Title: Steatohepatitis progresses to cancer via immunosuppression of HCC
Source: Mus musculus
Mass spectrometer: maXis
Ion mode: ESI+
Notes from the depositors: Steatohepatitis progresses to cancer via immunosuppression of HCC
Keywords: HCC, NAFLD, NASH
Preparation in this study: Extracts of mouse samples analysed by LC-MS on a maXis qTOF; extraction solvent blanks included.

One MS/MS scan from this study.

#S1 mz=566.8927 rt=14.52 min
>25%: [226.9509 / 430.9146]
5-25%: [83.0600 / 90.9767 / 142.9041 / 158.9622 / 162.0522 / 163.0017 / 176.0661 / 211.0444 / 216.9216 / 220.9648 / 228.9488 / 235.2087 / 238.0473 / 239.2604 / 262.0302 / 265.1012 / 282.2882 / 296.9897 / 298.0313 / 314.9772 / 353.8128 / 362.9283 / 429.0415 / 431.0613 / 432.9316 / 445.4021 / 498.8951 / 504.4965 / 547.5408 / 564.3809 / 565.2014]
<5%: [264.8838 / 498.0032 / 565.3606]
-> Reads as inorganic or metal-containing ion. A better scan would help confirm this. Estimated probability 0.71.
